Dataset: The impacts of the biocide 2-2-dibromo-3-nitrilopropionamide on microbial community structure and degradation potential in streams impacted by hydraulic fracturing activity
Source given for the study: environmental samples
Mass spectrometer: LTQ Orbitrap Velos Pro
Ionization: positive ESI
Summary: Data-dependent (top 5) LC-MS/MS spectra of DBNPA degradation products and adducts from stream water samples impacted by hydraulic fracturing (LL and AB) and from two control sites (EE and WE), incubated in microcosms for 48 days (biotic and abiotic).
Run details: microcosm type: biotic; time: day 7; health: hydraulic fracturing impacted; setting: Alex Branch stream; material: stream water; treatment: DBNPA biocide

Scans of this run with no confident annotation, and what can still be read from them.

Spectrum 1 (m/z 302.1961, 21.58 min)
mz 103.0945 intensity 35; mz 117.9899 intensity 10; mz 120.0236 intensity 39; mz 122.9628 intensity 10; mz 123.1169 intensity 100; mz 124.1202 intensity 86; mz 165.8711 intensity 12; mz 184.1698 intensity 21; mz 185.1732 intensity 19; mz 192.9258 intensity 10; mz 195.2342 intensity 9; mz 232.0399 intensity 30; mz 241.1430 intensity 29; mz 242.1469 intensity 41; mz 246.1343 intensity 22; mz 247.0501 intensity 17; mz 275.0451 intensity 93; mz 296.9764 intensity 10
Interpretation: Unassigned.

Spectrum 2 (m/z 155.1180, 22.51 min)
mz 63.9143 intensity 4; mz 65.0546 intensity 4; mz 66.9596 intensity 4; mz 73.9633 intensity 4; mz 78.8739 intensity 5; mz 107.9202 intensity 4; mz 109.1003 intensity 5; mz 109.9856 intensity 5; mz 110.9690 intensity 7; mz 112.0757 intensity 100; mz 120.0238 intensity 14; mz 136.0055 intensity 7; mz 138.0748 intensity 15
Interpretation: No annotation.

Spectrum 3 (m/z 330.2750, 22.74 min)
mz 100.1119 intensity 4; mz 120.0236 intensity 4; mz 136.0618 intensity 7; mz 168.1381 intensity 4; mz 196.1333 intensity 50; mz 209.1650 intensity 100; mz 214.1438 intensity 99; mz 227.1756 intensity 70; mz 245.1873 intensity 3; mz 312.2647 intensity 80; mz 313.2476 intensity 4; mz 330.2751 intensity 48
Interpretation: No confident match or formula.

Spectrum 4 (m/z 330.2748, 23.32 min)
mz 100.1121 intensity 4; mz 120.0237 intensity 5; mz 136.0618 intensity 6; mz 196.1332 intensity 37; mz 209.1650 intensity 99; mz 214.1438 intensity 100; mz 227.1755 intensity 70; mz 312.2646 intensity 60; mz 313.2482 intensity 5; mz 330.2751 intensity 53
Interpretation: No annotation.

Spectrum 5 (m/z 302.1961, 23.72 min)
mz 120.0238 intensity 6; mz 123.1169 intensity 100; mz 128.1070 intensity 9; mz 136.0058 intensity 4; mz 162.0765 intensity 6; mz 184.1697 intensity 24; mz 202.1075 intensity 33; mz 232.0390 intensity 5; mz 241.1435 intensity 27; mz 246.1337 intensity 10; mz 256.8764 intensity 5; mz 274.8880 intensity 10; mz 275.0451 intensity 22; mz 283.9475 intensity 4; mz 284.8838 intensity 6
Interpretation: Unassigned.

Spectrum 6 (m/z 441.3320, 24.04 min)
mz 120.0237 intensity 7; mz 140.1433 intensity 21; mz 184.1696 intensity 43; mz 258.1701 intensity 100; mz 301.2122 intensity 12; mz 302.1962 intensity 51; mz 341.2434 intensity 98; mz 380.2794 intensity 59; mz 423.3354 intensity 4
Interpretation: No annotation.

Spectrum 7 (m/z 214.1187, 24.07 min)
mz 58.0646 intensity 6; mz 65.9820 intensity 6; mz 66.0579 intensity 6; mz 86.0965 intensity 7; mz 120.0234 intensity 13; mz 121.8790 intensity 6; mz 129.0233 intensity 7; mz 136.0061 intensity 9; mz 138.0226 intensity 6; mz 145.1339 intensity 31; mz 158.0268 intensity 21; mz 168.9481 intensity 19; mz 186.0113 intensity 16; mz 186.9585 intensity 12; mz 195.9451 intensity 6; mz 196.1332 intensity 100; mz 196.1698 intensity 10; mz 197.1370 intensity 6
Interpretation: Unknown.

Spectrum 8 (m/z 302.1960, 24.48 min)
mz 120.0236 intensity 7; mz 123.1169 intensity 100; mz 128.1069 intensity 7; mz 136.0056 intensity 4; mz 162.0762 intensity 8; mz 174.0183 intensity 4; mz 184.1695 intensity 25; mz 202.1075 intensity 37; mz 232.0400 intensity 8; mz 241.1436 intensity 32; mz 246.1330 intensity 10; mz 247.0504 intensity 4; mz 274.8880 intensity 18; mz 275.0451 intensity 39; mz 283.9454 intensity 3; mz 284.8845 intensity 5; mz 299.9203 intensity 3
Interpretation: Not annotated.

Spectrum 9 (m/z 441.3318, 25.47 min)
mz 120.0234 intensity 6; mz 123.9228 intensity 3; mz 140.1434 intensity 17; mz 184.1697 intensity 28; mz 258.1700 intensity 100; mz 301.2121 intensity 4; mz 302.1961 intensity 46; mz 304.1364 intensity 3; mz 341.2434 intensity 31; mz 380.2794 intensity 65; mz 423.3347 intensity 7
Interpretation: Unknown.

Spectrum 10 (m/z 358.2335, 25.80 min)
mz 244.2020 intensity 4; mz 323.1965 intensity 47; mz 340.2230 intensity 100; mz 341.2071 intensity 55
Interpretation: Not annotated.

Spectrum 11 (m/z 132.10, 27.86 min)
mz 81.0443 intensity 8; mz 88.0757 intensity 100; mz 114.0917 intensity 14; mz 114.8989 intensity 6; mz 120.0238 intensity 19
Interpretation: Unknown.

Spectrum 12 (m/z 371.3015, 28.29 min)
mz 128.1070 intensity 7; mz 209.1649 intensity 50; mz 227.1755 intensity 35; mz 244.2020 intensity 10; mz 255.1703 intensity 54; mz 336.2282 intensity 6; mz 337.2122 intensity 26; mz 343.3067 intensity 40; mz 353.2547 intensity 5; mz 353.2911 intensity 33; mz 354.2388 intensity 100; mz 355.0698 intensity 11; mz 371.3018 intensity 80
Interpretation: Unassigned.

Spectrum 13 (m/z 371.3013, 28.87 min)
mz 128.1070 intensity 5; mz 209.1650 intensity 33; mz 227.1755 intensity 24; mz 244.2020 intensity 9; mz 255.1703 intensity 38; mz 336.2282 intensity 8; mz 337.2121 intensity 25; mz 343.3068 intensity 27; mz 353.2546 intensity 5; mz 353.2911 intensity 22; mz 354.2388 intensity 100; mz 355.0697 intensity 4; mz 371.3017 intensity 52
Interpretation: Not annotated.

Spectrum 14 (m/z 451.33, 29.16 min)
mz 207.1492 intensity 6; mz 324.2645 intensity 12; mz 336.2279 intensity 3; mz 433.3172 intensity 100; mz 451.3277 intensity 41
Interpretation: No annotation.

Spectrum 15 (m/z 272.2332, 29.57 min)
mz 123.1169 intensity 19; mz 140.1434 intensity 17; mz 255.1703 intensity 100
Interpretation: No confident match or formula.

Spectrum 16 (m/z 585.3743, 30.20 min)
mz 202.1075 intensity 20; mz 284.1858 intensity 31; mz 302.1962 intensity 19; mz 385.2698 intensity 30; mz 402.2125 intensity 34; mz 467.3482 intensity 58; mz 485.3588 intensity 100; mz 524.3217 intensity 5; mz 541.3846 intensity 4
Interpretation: No confident match or formula.

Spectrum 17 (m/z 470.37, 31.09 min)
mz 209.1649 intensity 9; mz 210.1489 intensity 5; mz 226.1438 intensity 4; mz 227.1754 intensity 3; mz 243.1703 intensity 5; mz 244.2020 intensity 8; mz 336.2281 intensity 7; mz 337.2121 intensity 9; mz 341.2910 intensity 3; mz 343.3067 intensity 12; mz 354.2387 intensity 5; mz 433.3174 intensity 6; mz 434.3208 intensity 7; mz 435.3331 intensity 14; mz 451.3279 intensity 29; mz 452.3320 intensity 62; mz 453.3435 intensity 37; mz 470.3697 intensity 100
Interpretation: No annotation.

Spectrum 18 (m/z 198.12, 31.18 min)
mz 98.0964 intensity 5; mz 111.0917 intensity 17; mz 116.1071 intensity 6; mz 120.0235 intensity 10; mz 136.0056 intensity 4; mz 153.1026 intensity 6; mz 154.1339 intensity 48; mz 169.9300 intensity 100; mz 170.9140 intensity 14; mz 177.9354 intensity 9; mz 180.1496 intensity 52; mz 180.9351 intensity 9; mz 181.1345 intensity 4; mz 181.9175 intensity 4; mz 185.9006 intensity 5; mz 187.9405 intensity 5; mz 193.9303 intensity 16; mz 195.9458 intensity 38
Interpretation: Not annotated.

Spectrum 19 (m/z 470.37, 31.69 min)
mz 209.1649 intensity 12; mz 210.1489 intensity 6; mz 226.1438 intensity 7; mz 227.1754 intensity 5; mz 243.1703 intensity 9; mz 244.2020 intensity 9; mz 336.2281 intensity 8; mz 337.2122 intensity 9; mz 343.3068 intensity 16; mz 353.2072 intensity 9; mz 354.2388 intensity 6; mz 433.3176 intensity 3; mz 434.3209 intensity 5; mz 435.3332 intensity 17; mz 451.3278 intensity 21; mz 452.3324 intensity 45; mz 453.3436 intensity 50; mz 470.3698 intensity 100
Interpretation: No annotation.

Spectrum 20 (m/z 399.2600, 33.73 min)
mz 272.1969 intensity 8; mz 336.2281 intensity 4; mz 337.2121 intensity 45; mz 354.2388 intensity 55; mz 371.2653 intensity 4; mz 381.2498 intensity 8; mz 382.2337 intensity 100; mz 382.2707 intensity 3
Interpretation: No confident match or formula.

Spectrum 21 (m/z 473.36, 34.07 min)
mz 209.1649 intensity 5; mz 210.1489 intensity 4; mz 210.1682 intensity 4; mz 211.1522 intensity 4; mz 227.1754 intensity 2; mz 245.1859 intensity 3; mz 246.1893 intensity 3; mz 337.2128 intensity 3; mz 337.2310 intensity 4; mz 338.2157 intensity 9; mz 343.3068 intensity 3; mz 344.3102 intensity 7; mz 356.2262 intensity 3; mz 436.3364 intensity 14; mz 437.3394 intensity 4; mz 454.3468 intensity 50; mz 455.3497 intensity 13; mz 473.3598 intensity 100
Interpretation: Composition C24H47N4O5+; not identified further. What was isolated is the M+2 isotope of that ion.

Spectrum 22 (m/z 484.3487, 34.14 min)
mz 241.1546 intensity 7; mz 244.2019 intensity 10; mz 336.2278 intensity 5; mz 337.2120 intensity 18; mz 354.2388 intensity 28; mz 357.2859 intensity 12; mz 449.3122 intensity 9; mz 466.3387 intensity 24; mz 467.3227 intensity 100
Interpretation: No confident match or formula.

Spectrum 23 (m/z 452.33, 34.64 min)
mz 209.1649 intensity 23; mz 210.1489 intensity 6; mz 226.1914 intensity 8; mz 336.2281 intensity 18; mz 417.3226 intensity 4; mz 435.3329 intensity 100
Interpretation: Ion formula probably C24H43N4O4+. What was isolated is the M+1 isotope of that ion.

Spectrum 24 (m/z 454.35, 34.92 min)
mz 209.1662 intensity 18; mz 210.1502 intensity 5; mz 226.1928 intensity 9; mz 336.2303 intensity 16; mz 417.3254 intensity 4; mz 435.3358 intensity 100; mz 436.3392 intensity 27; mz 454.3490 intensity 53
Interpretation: No confident match or formula.

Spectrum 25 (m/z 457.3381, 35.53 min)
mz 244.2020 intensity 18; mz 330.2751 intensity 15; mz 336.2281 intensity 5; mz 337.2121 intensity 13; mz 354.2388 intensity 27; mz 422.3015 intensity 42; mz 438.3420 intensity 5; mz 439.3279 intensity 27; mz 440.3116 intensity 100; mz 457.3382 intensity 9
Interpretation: Not annotated.
